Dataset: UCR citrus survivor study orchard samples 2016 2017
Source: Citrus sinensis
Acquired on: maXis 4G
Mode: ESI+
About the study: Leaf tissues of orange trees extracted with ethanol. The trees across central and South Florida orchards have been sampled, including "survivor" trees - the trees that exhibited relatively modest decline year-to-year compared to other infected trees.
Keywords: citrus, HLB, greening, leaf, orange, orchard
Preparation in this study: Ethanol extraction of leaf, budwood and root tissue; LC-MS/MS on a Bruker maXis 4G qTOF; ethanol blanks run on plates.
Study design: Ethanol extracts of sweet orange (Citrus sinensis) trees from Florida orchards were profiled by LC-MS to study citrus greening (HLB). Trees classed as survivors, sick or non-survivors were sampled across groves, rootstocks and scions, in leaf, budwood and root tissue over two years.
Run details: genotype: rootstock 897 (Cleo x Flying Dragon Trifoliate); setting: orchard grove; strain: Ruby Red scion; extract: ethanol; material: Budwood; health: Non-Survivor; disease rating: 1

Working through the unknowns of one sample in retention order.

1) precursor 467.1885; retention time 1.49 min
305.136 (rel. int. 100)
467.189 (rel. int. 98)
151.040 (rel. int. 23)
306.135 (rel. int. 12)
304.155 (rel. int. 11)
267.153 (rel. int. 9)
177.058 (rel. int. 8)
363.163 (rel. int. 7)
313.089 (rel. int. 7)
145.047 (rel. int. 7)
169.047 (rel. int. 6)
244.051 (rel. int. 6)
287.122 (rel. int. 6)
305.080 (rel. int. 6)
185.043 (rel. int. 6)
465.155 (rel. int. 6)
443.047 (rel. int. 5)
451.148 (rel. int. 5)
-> Fragments: 313.089 C12H18NaO8+, 305.136 C15H22NaO5+, 151.040 C8H7O3+. C21H32NaO10+; most likely C21H32O10 as [M+Na]+. No structure assigned. (p = 0.78)

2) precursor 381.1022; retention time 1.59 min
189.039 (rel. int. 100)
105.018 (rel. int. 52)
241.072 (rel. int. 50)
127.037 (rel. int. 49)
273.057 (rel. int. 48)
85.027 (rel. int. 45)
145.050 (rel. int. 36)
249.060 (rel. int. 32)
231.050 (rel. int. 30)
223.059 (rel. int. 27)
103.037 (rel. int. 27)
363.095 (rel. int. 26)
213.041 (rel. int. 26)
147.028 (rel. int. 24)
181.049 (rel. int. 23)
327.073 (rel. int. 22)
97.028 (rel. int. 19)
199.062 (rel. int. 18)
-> Mass differences fit C5H8O4 to 249.060. Small ions: 145.050 C7H5N4+, 105.018 C3H5O4+, 97.028 C5H5O2+.

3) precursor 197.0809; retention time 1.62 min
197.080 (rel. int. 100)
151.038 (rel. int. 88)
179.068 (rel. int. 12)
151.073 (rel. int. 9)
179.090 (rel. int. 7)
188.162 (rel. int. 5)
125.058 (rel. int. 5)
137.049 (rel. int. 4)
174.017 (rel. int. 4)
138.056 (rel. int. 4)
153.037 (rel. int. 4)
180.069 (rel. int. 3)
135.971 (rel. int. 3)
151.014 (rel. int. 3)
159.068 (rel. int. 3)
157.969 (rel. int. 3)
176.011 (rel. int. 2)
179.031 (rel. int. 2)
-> Tentatively beta-Hydroxypropiovanillone, COc1cc(C(=O)CCO)ccc1O (C10H12O4, [M+H]+). Class: Organooxygen compounds. This scan alone may not settle the call. (p = 0.53).
Candidates for C10H12O4 [M+H]+, with the chance of each: beta-Hydroxypropiovanillone, COc1cc(C(=O)CCO)ccc1O: 0.53; 3-hydroxy-1-(3-hydroxy-4-methoxyphenyl)propan-1-one, COc1ccc(C(=O)CCO)cc1O: 0.03; not listed: 0.44

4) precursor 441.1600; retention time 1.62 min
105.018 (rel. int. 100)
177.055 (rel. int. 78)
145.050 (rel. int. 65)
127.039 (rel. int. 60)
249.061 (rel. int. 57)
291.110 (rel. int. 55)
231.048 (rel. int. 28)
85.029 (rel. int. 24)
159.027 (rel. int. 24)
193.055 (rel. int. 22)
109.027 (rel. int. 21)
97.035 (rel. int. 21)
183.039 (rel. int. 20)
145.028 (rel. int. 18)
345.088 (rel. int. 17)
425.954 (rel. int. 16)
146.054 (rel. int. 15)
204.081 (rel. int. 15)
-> Best ion formula, uncertain: C17H29O13+.

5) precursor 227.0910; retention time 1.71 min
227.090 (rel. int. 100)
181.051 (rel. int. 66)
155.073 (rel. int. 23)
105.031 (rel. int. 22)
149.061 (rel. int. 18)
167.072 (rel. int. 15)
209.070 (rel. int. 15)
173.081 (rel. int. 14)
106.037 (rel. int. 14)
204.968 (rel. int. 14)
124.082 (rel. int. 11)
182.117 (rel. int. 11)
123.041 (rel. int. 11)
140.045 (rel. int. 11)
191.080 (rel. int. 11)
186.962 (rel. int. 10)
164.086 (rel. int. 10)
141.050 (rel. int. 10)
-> Best ion formula, uncertain: C11H15O5+. This spectrum alone may not be enough to confirm it.

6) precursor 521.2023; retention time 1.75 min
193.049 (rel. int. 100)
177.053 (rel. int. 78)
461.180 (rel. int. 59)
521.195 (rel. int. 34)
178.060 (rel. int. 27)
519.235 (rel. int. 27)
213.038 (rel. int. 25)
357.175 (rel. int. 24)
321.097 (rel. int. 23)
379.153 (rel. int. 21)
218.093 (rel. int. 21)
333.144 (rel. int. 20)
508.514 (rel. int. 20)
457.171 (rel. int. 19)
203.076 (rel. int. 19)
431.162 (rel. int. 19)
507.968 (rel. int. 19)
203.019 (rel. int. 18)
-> Best ion formula, uncertain: C26H33O11+. This scan alone may not settle the call.

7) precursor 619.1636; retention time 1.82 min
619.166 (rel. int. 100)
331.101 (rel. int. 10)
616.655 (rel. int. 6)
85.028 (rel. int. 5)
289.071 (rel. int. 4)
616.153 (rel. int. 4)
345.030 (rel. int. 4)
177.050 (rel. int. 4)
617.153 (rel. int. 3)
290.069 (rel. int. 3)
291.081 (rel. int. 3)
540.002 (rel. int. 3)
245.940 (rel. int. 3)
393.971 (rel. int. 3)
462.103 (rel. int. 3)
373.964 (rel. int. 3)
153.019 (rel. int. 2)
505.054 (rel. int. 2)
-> Best ion formula, uncertain: C27H32NaO15+. This scan alone may not settle the call.

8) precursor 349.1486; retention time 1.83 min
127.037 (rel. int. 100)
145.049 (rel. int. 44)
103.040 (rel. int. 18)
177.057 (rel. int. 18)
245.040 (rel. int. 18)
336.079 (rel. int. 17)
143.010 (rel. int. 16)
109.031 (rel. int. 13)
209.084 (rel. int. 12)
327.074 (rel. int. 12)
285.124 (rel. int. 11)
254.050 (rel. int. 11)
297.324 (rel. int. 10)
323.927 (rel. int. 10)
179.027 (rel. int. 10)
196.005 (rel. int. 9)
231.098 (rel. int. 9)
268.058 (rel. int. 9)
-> Best ion formula, uncertain: C15H25O9+. This scan alone may not settle the call. Much of the strong signal is not assigned to this ion.

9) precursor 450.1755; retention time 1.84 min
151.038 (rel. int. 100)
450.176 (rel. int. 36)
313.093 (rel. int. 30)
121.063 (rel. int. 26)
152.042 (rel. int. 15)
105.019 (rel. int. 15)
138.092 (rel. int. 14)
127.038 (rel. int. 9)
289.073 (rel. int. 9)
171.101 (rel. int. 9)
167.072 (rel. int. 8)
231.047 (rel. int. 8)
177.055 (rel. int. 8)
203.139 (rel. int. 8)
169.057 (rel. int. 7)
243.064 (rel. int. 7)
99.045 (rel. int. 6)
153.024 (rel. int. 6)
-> Small ions: 171.101 C9H15O3+, 127.038 C6H7O3+.

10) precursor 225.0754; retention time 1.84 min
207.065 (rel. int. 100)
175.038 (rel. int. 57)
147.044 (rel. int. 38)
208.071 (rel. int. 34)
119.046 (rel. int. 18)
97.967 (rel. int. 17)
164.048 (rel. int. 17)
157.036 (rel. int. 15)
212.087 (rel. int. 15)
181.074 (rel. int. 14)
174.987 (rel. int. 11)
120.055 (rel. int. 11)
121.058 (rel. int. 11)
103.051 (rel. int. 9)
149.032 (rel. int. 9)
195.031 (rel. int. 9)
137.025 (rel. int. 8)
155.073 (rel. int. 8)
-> Peaks explained: 207.065 C11H11O4+, 175.038 C10H7O3+, 147.044 C9H7O2+. Tentatively Sinapic acid, COc1cc(C=CC(=O)O)cc(OC)c1O or a related isomer (C11H12O5, [M+H]+). (p = 0.56).
Candidates for C11H12O5 [M+H]+, with the chance of each: Sinapic acid, COc1cc(C=CC(=O)O)cc(OC)c1O: 0.26; 3-(3-hydroxy-4,5-dimethoxyphenyl)prop-2-enoic acid, COc1cc(C=CC(=O)O)cc(O)c1OC: 0.08; not listed: 0.66

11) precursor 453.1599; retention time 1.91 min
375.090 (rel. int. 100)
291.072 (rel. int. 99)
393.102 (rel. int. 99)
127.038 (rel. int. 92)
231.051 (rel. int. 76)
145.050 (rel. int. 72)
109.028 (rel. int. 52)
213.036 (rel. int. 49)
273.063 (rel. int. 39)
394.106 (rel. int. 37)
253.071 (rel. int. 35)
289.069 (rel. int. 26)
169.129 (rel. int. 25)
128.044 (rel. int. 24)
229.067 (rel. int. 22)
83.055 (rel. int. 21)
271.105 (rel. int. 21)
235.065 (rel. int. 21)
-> Small ions: 145.050 C6H9O4+.

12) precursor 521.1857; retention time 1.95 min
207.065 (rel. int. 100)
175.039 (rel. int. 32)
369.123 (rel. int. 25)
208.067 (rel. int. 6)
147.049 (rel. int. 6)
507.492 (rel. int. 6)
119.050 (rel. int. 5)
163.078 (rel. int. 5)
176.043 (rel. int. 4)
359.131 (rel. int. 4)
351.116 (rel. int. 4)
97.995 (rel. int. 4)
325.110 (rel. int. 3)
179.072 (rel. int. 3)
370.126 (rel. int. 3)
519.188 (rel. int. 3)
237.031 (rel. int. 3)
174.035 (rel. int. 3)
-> Best ion formula, uncertain: C22H33O14+. This scan alone may not settle the call. (p = 0.77)

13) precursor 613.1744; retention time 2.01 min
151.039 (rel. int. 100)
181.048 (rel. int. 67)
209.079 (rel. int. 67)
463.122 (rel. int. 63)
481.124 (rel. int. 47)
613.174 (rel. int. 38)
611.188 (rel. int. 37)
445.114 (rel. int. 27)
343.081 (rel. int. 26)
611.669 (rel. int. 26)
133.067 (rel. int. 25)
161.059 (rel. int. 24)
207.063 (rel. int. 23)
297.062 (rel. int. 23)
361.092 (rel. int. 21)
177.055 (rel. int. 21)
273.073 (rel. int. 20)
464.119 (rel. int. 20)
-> Best ion formula, uncertain: C27H33O16+. This scan alone may not settle the call.

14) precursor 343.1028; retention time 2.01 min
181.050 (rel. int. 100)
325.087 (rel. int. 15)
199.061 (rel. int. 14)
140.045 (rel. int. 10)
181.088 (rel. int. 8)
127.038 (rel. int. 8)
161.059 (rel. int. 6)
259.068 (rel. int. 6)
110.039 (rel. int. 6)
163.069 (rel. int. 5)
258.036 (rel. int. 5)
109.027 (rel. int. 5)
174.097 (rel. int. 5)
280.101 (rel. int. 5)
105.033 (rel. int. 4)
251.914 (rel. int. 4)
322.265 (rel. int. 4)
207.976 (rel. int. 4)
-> C15H19O9+; most likely C15H18O9 as [M+H]+. No structure assigned. This scan alone may not settle the call. (p = 0.72)

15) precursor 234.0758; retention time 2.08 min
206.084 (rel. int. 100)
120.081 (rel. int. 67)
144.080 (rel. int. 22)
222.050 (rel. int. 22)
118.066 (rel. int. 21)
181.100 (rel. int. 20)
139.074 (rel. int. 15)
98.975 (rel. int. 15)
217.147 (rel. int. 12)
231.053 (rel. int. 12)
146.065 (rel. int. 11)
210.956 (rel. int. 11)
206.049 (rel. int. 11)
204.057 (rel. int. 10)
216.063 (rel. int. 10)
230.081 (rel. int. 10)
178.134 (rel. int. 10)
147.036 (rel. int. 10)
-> Peaks explained: 144.080 C10H10N+, 120.081 C8H10N+. Ion formula C12H12NO4+; adduct and structure open.

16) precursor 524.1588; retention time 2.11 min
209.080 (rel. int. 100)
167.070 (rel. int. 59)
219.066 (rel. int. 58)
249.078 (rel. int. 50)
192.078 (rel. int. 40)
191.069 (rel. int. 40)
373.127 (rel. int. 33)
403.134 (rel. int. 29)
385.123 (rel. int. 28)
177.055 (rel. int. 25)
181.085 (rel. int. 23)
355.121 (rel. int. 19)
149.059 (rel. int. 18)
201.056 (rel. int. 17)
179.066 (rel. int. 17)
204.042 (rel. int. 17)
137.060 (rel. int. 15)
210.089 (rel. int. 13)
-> Fragments: 373.127 C20H21O7+, 219.066 C12H11O4+, 209.080 C11H13O4+, 181.085 C10H13O3+, 177.055 C10H9O3+, 167.070 C9H11O3+. C24H30NO10S+; most likely C24H29NO10S as [M+H]+. No structure assigned. (p = 0.70).
Candidates for C24H29NO10S [M+H]+, with the chance of each: COc1cc(C2Oc3cc(C(CC=O)SCC(N)C(=O)O)cc(OC)c3OC2CO)cc(OC)c1O (in silico): 0.09; COc1cc(C=CC(=O)O)ccc1OC(CO)C(SCC(N)C(=O)O)c1cc(OC)c(O)c(OC)c1 (in silico): 0.03; not listed: 0.88

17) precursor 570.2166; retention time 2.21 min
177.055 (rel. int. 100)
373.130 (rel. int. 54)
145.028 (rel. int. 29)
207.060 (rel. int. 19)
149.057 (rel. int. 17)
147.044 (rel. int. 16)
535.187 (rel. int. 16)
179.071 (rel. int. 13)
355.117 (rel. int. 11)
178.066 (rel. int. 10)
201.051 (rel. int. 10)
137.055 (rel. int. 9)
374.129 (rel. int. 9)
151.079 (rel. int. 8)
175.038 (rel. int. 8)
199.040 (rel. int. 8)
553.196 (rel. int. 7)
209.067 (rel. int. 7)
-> Assigned ions: 374.129 C12H24NO12+, 179.071 C10H11O3+, 178.066 C13H8N+, 177.055 C10H9O3+, 147.044 C9H7O2+, 145.028 C9H5O2+. Best ion formula, uncertain: C26H36NO13+. (p = 0.57)

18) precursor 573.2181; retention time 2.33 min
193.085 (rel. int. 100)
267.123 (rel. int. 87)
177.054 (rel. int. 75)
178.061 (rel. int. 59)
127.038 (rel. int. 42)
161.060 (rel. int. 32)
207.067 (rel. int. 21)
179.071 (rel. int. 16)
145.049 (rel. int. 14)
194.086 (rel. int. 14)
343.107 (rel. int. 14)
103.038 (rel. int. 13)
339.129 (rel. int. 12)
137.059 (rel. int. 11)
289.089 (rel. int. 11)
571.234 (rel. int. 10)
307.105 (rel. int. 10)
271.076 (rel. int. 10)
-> Peaks explained: 267.123 C14H19O5+, 193.085 C11H13O3+, 179.071 C10H11O3+, 177.054 C10H9O3+, 161.060 C10H9O2+, 127.038 C6H7O3+. Best ion formula, uncertain: C26H37O14+. (p = 0.59)

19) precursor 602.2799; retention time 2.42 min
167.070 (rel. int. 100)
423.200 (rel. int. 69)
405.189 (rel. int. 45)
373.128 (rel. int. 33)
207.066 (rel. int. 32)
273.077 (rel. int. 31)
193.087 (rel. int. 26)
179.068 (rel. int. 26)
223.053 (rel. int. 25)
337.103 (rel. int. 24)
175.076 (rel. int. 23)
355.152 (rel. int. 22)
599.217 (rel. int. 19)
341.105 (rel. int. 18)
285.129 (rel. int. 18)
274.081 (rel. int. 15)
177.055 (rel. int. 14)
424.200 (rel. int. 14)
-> Best ion formula, uncertain: C28H44NO13+. This scan alone may not settle the call. (p = 0.86)

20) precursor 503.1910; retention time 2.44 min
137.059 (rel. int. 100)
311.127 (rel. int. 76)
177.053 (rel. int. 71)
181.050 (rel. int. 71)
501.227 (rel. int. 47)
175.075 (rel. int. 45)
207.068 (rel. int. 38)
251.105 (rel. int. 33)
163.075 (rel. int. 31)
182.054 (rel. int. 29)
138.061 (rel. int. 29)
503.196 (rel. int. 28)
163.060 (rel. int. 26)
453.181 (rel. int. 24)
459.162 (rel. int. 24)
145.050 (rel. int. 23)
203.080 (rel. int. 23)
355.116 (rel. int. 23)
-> Peaks explained: 311.127 C19H19O4+, 181.050 C9H9O4+, 137.059 C8H9O2+. Ion formula C26H31O10+; adduct and structure open.

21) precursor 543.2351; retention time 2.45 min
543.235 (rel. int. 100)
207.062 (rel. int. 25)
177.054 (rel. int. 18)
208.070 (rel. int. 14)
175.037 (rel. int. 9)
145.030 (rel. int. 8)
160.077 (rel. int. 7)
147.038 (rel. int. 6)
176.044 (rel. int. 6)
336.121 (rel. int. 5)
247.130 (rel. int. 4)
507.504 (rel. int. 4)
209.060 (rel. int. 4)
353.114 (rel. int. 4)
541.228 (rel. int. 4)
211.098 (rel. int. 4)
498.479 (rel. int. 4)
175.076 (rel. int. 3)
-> Peaks explained: 353.114 C22H18NaO3+, 247.130 C13H20NaO3+, 209.060 C14H9O2+, 207.062 C9H12NaO4+, 177.054 C10H9O3+, 175.037 C8H8NaO3+. Best ion formula, uncertain: C31H36NaO7+. (p = 0.61)

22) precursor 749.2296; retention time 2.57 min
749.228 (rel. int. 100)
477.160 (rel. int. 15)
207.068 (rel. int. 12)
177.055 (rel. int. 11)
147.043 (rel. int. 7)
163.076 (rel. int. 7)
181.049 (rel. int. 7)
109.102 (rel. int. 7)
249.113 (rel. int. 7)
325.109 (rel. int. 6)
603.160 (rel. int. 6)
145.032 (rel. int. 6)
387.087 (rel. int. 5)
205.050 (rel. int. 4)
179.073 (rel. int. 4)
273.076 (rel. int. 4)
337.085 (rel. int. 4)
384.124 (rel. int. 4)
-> Formula candidates: C36H37N4O14+ (90% of fragment height).

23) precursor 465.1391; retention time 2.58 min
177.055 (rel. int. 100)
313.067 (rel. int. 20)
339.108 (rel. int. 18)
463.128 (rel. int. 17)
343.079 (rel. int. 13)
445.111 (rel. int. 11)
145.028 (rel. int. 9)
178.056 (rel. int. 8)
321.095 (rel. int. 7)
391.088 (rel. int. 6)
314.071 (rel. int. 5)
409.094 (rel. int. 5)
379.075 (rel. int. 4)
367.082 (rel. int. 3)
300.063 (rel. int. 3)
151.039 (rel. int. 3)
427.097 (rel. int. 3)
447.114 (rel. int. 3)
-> C22H25O11+; most likely C22H24O11 as [M+H]+. No structure assigned. This scan alone may not settle the call. (p = 0.91)

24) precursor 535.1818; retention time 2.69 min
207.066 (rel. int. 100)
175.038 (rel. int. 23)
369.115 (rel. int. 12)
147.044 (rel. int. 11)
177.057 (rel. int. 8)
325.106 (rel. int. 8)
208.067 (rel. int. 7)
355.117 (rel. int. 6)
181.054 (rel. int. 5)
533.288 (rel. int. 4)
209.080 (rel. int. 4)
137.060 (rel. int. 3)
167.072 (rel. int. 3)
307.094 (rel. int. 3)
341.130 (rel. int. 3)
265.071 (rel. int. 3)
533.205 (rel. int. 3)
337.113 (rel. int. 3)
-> Fragment formulas: 207.066 C11H11O4+, 175.038 C10H7O3+, 147.044 C9H7O2+. Best ion formula, uncertain: C26H31O12+. (p = 0.82)

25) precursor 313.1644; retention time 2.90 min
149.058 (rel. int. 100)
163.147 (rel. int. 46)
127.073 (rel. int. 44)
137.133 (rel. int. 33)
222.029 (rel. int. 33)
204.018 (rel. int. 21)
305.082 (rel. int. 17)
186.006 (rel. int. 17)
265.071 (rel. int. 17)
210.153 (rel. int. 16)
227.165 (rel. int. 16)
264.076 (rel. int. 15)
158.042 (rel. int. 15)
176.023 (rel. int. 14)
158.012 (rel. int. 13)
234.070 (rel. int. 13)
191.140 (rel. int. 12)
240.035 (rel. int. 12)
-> Mass differences fit C3H2O3 to 227.165, C6H8O6 to 137.133.
